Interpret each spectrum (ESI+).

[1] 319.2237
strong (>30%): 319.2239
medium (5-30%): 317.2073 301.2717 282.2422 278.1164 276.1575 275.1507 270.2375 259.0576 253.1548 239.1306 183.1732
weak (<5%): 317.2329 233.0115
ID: Best ion formula, uncertain: C18H32NaO3+. Another ion of the same compound would help confirm this. Elutes at 373 s.

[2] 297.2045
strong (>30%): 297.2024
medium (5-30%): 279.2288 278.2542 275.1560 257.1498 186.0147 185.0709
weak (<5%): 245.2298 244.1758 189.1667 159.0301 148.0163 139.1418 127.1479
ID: Composition C15H30NaO4+; not identified further. Another ion of the same compound would help confirm this. Elutes at 347 s.

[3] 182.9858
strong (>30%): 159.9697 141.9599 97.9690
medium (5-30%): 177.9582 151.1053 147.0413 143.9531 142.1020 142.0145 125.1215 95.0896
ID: Probably not a sample metabolite as such: iron adduct ion, FeC5H7N2O2+. Estimated probability 0.70. Elutes at 365 s.

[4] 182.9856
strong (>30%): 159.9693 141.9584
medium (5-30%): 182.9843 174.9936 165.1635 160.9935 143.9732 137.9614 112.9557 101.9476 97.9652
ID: Probably not a sample metabolite as such: iron adduct ion, FeC5H7N2O2+. Estimated probability 0.70. Elutes at 352 s.

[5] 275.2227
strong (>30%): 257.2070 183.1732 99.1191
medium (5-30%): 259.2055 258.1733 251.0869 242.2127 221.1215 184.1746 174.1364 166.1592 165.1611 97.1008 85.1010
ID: A weak lead: MG 12:0, C15H30O4, [M+H]+. Much of the strong signal is not assigned to this ion. Elutes at 349 s.

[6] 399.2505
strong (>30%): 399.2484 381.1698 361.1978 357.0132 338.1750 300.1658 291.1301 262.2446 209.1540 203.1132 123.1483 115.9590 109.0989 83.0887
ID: Best ion formula, uncertain: C18H40O7P+. This scan alone may not settle the call. Much of the strong signal is not assigned to this ion. Elutes at 364 s.

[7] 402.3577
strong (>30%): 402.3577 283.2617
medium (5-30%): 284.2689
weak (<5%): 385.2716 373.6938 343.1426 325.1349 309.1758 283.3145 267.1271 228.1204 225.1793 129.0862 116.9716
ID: Best ion formula, uncertain: C23H48NO4+. This scan alone may not settle the call. Estimated probability 0.86. Elutes at 353 s.
Peak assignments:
  402.3577 C23H48NO4+ precursor
  283.2617 C18H35O2+

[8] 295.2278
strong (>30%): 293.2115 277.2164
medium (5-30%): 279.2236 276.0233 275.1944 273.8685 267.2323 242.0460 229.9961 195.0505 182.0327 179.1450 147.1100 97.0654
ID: Composition C18H31O3+; not identified further. Elutes at 362 s.

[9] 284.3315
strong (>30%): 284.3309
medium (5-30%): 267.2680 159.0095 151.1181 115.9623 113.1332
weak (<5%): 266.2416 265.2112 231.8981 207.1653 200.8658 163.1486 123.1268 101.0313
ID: Best ion formula, uncertain: C19H42N+. Elutes at 368 s.

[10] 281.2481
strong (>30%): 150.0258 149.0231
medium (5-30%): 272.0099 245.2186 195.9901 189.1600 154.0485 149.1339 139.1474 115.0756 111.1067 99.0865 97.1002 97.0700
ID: Best ion formula, uncertain: C18H33O2+. Much of the strong signal is not assigned to this ion. Elutes at 368 s.

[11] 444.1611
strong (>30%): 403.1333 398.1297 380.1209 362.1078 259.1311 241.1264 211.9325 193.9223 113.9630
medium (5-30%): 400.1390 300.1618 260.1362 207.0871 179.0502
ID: Formula candidates: C14H32NNaO11P+, score 0.13. Elutes at 342 s.

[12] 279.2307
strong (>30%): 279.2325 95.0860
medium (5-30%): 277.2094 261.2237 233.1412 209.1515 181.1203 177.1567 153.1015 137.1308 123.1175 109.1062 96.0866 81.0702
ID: Best ion formula, uncertain: C18H31O2+. Elutes at 351 s.

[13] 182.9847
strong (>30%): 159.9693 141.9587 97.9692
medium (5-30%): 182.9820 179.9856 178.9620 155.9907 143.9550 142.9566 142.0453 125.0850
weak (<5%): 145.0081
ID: Reads as inorganic or metal-containing ion. This scan alone may not settle the call. Estimated probability 0.75. Elutes at 339 s.

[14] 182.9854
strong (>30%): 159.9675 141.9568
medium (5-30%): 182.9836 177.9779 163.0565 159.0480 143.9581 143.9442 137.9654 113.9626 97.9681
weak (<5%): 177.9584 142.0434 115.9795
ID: Reads as inorganic or metal-containing ion. Estimated probability 0.80. Elutes at 336 s.

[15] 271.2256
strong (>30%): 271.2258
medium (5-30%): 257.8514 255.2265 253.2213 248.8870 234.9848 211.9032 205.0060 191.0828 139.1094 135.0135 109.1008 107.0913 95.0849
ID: Best ion formula, uncertain: C16H31O3+. This scan alone may not settle the call. Elutes at 348 s.

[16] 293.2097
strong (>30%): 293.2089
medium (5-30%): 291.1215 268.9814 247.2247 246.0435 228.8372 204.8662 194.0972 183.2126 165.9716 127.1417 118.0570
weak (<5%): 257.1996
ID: Best ion formula, uncertain: C16H30NaO3+. Another ion of the same compound would help confirm this. Elutes at 355 s.

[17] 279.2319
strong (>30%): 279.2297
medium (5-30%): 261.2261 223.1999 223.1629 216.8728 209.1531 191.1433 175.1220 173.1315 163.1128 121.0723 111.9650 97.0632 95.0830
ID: Best ion formula, uncertain: C18H31O2+. Elutes at 353 s.

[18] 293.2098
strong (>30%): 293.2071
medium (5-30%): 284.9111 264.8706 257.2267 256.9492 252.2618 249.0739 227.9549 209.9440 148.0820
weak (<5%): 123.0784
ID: Best ion formula, uncertain: C16H30NaO3+. Another ion of the same compound would help confirm this. Much of the strong signal is not assigned to this ion. Elutes at 356 s.

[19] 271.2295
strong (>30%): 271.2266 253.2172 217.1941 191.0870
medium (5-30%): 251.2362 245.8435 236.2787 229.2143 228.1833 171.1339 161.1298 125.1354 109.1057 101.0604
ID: Losses from the precursor: H2O to 253.2172. By mass alone: 101.0604 C5H9O2+. Elutes at 351 s.

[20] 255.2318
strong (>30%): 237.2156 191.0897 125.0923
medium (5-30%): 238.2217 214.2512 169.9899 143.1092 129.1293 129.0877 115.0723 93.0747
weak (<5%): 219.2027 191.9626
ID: Best ion formula, uncertain: C16H31O2+. Much of the strong signal is not assigned to this ion. Elutes at 345 s.

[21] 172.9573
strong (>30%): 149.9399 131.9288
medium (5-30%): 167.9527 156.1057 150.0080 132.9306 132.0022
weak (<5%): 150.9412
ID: Reads as inorganic or metal-containing ion. Estimated probability 0.80. Elutes at 345 s.

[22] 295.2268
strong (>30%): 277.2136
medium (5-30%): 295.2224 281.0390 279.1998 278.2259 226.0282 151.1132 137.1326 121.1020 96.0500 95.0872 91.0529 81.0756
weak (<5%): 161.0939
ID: Composition C18H31O3+; not identified further. This scan alone may not settle the call. Elutes at 364 s.

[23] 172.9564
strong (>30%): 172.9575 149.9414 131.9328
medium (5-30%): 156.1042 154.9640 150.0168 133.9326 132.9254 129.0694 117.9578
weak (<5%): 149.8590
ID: Reads as inorganic or metal-containing ion. Estimated probability 0.80. Elutes at 350 s.

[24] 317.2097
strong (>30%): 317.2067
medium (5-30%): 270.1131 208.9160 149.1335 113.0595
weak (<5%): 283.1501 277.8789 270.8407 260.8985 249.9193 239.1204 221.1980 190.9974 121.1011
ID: Composition C18H30NaO3+; not identified further. Another ion of the same compound would help confirm this. Elutes at 360 s.

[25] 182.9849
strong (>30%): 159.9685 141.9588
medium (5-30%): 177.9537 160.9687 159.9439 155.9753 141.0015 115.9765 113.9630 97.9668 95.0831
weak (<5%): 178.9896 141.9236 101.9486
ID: Reads as inorganic or metal-containing ion. Estimated probability 0.80. Elutes at 334 s.

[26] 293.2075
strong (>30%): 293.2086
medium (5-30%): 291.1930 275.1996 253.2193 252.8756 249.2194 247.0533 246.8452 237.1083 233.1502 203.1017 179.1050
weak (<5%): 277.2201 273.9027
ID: Best ion formula, uncertain: C16H30NaO3+. Another ion of the same compound would help confirm this. Elutes at 353 s.

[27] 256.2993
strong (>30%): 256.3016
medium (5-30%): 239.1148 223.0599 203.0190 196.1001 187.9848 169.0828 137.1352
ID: Best ion formula, uncertain: C17H38N+. This scan alone may not settle the call. Elutes at 332 s.

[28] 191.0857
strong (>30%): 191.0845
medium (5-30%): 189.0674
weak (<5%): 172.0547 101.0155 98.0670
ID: Composition C15H11+; not identified further. This scan alone may not settle the call. Elutes at 342 s.

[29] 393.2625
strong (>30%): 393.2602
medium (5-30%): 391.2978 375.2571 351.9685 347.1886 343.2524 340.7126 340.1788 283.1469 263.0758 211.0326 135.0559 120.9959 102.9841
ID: Best ion formula, uncertain: C21H38NaO5+. Another ion of the same compound would help confirm this. Much of the strong signal is not assigned to this ion. Elutes at 358 s.

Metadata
Organism or sample type: Homo sapiens
MS platform: maXis
Preparation in this study: Saliva extracted with methanol-water (4:1); reverse-phase C18 LC-MS/MS, positive electrospray ionisation, maXis QTOF; features processed with MZmine2 and GNPS.
Sample metadata: extract: methanol-water (4:1); method: C18 reverse phase, ESI positive, maXis; clinical group: severe dental caries; dentition stage: Mixed; material: saliva
Title: Children Saliva
